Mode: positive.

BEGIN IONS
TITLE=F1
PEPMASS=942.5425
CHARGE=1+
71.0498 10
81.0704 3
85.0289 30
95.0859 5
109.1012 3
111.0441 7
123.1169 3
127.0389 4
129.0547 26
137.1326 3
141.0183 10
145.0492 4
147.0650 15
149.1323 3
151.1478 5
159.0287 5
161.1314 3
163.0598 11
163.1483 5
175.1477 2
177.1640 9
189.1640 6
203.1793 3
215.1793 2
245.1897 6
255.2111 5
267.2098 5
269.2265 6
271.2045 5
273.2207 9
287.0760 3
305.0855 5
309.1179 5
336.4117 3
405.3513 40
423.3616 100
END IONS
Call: [M+NH4]+ of C48H76O17; a weak lead is CC1OC(OC2C(OC3C(OC4CCC5(C)C(CCC6(C)C5CC=C5C7CC(C)(C)CC(=O)C7(C)CCC56C)C4(C)C)OC(C(=O)O)C(O)C3O)OC(CO)C(O)C2O)C(O)C(O)C1O or something close to it. Likely class: Organooxygen compounds. (p = 0.52). Eluted at 406 s.
Ranked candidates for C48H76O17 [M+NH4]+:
  CC1OC(OC2C(OC3C(OC4CCC5(C)C(CCC6(C)C5CC=C5C7CC(C)(C)CC(=O)C7(C)CCC56C)C4(C)C)OC(C(=O)O)C(O)C3O)OC(CO)C(O)C2O)C(O)C(O)C1O, p=0.35
  not listed, p=0.65

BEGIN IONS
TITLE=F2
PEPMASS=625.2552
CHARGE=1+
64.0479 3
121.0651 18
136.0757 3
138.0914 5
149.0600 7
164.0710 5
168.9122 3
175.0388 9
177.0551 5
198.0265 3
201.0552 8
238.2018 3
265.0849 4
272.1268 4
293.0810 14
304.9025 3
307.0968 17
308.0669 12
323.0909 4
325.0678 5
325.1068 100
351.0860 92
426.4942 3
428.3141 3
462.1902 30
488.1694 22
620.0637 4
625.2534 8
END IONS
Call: Fragments: 488.1694 C28H26NO7+, 462.1902 C27H28NO6+, 351.0860 C20H15O6+, 325.1068 C19H17O5+. [M+H]+ of C36H36N2O8; probably Grossamide or its isomer, COc1cc(C2Oc3c(OC)cc(C=CC(=O)NCCc4ccc(O)cc4)cc3C2C(=O)NCCc2ccc(O)cc2)ccc1O or a near isomer. Likely class: 2-arylbenzofuran flavonoids. (p = 0.86). Eluted at 394 s.
Ranked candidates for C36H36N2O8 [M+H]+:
  Grossamide or its isomer, COc1cc(C2Oc3c(OC)cc(C=CC(=O)NCCc4ccc(O)cc4)cc3C2C(=O)NCCc2ccc(O)cc2)ccc1O, p=0.37
  COc1cc(C=C(C(=O)NCCc2ccc(O)cc2)C(=Cc2ccc(O)c(OC)c2)C(=O)NCCc2ccc(O)cc2)ccc1O, p=0.05
  COc1cc(O)cc(C2Oc3c(OC)cc(C=CC(=O)NCCc4ccc(O)cc4)cc3C2C(=O)NCCc2ccc(O)cc2)c1, p=0.03
  not listed, p=0.55

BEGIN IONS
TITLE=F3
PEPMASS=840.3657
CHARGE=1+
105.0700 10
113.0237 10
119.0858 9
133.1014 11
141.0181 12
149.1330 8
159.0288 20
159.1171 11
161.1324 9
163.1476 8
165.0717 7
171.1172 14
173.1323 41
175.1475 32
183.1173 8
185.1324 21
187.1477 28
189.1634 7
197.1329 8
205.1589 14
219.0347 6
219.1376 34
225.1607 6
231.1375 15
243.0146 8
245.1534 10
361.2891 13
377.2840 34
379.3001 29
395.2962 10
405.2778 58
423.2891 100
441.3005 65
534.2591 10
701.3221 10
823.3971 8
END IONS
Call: By mass alone: 173.1323 C13H17+, 171.1172 C13H15+, 161.1324 C12H17+, 159.1171 C12H15+, 133.1014 C10H13+, 119.0858 C9H11+, 113.0237 C5H5O3+, 105.0700 C8H9+. Eluted at 390 s.

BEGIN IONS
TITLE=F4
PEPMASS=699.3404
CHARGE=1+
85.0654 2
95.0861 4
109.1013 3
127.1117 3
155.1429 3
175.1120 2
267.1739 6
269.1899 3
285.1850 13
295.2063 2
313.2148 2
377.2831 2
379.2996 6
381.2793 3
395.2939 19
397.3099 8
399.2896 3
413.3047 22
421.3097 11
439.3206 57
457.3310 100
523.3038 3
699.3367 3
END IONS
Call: Ranked ion formulas (unconfirmed): C38H51O12+, score 0.16. Eluted at 387 s.

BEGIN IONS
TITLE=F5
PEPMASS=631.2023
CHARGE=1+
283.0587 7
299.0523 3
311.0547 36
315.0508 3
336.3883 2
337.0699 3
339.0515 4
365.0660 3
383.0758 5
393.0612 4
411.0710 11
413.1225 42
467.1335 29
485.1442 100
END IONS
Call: Neutral losses: C6H10O4 to 485.1442. Fragment formulas: 485.1442 C25H25O10+, 413.1225 C22H21O8+. Ion formula probably C31H35O14+. (p = 0.59). Eluted at 403 s.

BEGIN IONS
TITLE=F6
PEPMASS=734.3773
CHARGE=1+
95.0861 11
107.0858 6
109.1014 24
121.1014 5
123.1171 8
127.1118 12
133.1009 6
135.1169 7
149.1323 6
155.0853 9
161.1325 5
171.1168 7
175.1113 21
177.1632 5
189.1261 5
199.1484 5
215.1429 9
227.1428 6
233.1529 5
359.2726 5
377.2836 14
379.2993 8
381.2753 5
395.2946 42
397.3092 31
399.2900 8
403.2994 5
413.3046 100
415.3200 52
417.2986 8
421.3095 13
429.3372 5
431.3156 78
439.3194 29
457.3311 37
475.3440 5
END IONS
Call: By mass alone: 171.1168 C13H15+, 155.0853 C12H11+, 149.1323 C11H17+, 135.1169 C10H15+, 123.1171 C9H15+, 109.1014 C8H13+, 107.0858 C8H11+, 95.0861 C7H11+. Ranked ion formulas (unconfirmed): C38H56NO13+, score 0.14. Eluted at 388 s.

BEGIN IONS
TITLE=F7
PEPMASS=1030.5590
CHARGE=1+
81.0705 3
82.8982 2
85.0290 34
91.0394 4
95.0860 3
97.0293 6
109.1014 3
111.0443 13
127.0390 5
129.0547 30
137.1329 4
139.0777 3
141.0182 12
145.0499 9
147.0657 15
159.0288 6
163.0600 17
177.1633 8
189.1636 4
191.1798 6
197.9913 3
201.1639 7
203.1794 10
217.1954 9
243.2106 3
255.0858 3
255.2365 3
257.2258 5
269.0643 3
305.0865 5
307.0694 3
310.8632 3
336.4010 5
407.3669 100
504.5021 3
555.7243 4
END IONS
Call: Fragment formulas: 407.3669 C30H47+, 163.0600 C6H11O5+, 129.0547 C6H9O3+, 85.0290 C4H5O2+. Ion C51H84NO20+, likely [M+NH4]+ of C51H80O20; structure open. Likely class: Prenol lipids. (p = 0.80). Eluted at 395 s.

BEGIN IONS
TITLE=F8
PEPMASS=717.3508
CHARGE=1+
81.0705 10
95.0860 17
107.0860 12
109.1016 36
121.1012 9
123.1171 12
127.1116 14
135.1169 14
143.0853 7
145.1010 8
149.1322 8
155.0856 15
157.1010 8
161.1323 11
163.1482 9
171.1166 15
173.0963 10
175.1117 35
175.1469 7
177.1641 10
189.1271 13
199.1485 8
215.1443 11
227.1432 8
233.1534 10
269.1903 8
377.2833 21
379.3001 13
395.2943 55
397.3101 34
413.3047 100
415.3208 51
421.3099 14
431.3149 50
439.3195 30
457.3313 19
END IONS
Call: By mass alone: 171.1166 C13H15+, 161.1323 C12H17+, 155.0856 C12H11+, 135.1169 C10H15+, 123.1171 C9H15+, 109.1016 C8H13+, 107.0860 C8H11+, 95.0860 C7H11+. Ranked ion formulas (unconfirmed): C38H53O13+, score 0.19. Eluted at 387 s.

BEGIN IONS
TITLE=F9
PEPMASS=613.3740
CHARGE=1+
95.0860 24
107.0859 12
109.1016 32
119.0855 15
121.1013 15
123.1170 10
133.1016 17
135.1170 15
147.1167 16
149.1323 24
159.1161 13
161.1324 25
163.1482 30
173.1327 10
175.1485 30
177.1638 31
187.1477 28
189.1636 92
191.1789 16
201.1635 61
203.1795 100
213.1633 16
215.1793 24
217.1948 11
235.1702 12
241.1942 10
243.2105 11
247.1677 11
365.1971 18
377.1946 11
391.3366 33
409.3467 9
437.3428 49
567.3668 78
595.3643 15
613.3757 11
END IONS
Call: Neutral losses: H2O to 595.3643, C6H8O6 to 437.3428. Fragment formulas: 567.3668 C35H51O6+, 203.1795 C15H23+, 201.1635 C15H21+, 189.1636 C14H21+. [M+H-2H2O]+ of C36H56O10; a weak lead is CC1(C)CCC2(C(=O)O)CCC3(C)C(=CCC4C5(C)CCC(OC6OC(C(=O)O)C(O)C(O)C6O)C(C)(CO)C5CCC43C)C2C1 or something close to it. Likely class: Prenol lipids. (p = 0.51). Eluted at 410 s.

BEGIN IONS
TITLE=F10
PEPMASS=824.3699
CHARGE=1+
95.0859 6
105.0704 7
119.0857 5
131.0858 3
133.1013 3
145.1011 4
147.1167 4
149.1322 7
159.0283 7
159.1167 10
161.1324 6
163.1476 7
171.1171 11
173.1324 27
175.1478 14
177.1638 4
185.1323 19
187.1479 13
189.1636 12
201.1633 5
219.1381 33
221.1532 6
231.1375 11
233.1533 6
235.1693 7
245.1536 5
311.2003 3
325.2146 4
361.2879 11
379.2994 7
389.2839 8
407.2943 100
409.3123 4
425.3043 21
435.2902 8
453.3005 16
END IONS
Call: By mass alone: 173.1324 C13H17+, 171.1171 C13H15+, 163.1476 C12H19+, 161.1324 C12H17+, 159.1167 C12H15+, 149.1322 C11H17+, 105.0704 C8H9+, 95.0859 C7H11+. Eluted at 408 s.

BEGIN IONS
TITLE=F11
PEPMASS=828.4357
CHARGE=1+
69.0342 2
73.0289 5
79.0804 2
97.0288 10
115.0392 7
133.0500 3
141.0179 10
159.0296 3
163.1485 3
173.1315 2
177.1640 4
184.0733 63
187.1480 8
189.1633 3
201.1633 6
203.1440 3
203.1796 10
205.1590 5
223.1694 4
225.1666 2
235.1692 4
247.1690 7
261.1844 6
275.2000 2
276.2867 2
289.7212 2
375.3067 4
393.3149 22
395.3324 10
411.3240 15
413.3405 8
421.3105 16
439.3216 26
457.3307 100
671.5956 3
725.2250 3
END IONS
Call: By mass alone: 115.0392 C5H7O3+, 97.0288 C5H5O2+, 73.0289 C3H5O2+. Eluted at 404 s.

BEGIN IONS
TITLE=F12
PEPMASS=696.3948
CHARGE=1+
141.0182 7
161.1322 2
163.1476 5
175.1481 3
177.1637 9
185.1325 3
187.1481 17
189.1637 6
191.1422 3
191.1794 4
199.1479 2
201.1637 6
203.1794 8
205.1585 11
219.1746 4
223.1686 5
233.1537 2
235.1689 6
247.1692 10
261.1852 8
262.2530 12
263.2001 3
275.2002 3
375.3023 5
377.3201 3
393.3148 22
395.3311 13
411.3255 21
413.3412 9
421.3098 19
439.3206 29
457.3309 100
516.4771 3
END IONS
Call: Fragment formulas: 457.3309 C29H45O4+, 439.3206 C29H43O3+, 411.3255 C28H43O2+, 393.3148 C28H41O+. [M+NH4]+ of C36H54O12; probably Medicagenic acid 3-O-b-glucuronide, CC1(C)CCC2(C(=O)O)CCC3(C)C(=CCC4C5(C)CC(O)C(OC6OC(C(=O)O)C(O)C(O)C6O)C(C)(C(=O)O)C5CCC43C)C2C1 or a near isomer. (p = 0.79). Eluted at 413 s.
Ranked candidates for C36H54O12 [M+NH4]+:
  Medicagenic acid 3-O-b-glucuronide, CC1(C)CCC2(C(=O)O)CCC3(C)C(=CCC4C5(C)CC(O)C(OC6OC(C(=O)O)C(O)C(O)C6O)C(C)(C(=O)O)C5CCC43C)C2C1, p=0.10
  not listed, p=0.90

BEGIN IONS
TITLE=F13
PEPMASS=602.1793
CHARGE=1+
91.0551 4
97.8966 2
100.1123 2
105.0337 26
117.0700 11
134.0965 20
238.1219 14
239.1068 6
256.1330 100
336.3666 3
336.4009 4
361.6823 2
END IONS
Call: By mass alone: 134.0965 C9H12N+, 117.0700 C9H9+. Ranked ion formulas (unconfirmed): C34H29NNaO8+, score 0.11. Eluted at 390 s.

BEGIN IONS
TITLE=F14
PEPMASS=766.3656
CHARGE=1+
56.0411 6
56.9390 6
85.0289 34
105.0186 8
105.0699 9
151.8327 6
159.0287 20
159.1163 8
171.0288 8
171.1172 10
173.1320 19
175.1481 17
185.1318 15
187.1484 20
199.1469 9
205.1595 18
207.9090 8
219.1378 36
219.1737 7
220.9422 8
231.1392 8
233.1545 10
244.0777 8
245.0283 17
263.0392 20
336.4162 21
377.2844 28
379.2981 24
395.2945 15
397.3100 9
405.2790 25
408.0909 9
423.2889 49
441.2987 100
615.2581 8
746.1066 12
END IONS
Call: By mass alone: 173.1320 C13H17+, 171.1172 C13H15+, 159.1163 C12H15+, 105.0699 C8H9+, 105.0186 C3H5O4+, 85.0289 C4H5O2+. Eluted at 398 s.

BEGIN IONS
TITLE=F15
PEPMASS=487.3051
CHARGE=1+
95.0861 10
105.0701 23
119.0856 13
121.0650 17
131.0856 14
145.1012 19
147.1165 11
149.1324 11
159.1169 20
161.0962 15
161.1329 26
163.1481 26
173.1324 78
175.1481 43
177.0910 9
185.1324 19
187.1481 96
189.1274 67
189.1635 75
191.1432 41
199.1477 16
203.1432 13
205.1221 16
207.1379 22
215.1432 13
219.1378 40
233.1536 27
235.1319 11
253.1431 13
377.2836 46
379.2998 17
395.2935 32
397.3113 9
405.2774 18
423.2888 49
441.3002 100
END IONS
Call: Neutral losses: CH2O2 to 441.3002, CH2O2 + H2O to 423.2888. Ion formula probably C29H43O6+. This scan alone may not settle the call. (p = 0.78). Eluted at 387 s.

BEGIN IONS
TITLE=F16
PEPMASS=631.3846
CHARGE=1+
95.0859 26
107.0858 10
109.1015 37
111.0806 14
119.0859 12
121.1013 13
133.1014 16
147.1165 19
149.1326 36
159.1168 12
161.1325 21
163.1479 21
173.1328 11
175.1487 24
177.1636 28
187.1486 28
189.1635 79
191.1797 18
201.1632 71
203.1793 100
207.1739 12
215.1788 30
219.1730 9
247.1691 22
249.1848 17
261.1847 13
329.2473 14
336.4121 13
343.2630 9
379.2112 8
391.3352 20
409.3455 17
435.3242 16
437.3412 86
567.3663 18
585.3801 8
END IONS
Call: [M+H-H2O]+ of C36H56O10; a weak lead is CC1(C)CCC2(C(=O)O)CCC3(C)C(=CCC4C5(C)CCC(OC6OC(C(=O)O)C(O)C(O)C6O)C(C)(CO)C5CCC43C)C2C1 or something close to it. (p = 0.58). Eluted at 410 s.
Ranked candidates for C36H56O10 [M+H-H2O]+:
  CC1(C)CCC2(C(=O)O)CCC3(C)C(=CCC4C5(C)CCC(OC6OC(C(=O)O)C(O)C(O)C6O)C(C)(CO)C5CCC43C)C2C1, p=0.14
  not listed, p=0.86

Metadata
Species: Ctenodon viscidulus
Instrument: Orbitrap Fusion
Study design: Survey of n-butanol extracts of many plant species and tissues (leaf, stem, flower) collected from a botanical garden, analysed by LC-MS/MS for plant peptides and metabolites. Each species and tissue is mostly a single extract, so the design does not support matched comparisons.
Setting: botanical garden, adult live plants
Data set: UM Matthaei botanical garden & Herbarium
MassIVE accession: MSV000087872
